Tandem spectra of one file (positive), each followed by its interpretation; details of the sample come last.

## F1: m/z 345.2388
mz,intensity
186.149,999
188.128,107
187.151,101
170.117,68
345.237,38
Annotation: Ion C17H33N2O5+, likely [M+H]+ of C17H32N2O5; structure open. Class: Carboxylic acids and derivatives. Elutes at 183 s.
Peak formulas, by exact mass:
345.237 precursor
188.128 C9H18NO3+
186.149 C10H20NO2+
170.117 C9H16NO2+

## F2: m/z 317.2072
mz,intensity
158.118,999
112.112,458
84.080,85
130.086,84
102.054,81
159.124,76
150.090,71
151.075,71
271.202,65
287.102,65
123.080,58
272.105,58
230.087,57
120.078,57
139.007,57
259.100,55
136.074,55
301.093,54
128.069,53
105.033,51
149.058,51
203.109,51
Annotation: Best ion formula, uncertain: C15H29N2O5+. Class: Carboxylic acids and derivatives. Elutes at 191 s.
Peak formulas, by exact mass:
271.202 C14H27N2O3+ loss of CH2O2
158.118 C8H16NO2+
151.075 C9H11O2+
150.090 C9H12NO+
149.058 C9H9O2+
136.074 C8H10NO+
130.086 C6H12NO2+
128.069 C6H10NO2+
123.080 C8H11O+
112.112 C7H14N+
105.033 C7H5O+
102.054 C4H8NO2+
84.080 C5H10N+

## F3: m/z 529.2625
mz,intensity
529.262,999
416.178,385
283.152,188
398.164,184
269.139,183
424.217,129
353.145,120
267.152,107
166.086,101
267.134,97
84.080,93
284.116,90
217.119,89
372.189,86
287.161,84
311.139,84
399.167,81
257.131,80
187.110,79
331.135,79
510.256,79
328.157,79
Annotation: By mass alone: 84.080 C5H10N+. Commonly read as 84.080 (lysine or pipecolate immonium), though other structures fit. Elutes at 202 s.

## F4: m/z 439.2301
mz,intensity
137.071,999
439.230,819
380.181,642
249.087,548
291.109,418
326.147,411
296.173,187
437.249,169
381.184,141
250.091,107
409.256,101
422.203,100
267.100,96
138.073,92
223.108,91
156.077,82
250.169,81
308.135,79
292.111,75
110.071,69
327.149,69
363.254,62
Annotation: Formula candidates: C24H31N4O4+ (score 0.11, explains 88%). Neutral losses: NH3 to 422.203. Elutes at 202 s.

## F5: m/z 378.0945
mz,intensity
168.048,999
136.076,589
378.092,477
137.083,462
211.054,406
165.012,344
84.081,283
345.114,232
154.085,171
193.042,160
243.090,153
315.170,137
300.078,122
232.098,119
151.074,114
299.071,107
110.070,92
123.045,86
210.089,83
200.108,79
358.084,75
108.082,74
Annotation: Formula candidates: C17H20N3O3S2+ (score 0.42, explains 93%). By mass alone: 108.082 C7H10N+, 84.081 C5H10N+. Commonly read as 84.081 (lysine or pipecolate immonium), though other structures fit. Elutes at 203 s.

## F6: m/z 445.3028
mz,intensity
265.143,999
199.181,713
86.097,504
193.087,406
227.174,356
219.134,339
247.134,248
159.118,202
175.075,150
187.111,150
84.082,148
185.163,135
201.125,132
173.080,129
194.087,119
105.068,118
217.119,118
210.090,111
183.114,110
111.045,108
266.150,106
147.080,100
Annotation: Ion C21H41N4O6+, likely [M+H]+ of C21H40N4O6; structure open. Elutes at 203 s.
Peak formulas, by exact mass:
227.174 C12H23N2O2+
219.134 C9H19N2O4+
217.119 C9H17N2O4+
210.090 C14H12NO+
199.181 C11H23N2O+
193.087 C11H13O3+
187.111 C13H15O+
185.163 C10H21N2O+
183.114 C9H15N2O2+
175.075 C11H11O2+
173.080 C8H13O4+
159.118 C12H15+
147.080 C10H11O+
111.045 C6H7O2+
86.097 C5H12N+
84.082 C5H10N+

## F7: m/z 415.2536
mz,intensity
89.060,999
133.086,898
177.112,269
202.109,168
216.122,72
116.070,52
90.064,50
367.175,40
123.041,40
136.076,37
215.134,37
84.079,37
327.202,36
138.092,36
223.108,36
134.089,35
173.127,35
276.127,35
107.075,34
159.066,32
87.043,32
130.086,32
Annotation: [M+H]+ of C18H38O10, probably Nonaethylene glycol, OCCOCCOCCOCCOCCOCCOCCOCCOCCO. Class: Organooxygen compounds. Elutes at 208 s.
Candidates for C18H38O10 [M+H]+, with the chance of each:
Nonaethylene glycol, OCCOCCOCCOCCOCCOCCOCCOCCOCCO 0.74
other 0.26
Peak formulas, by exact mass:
177.112 C8H17O4+ (*CCOCCOCCOCCO)
133.086 C6H13O3+ (*CCOCCOCCO)
89.060 C4H9O2+ (*CCOCCO)

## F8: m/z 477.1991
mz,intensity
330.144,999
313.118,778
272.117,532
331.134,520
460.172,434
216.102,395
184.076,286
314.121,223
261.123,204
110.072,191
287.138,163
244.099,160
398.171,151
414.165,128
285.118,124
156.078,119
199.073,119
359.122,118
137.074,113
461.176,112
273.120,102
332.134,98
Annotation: Formula candidates: C22H29N4O8+ (score 0.37, explains 97%). Neutral losses: NH3 to 460.172. Elutes at 208 s.

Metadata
Organism or sample type: Homo sapiens
Mass spectrometer: maXis
Method: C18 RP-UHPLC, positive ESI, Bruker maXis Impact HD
Material: feces (swab extract)
Extract: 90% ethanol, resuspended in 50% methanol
Title: feeding study
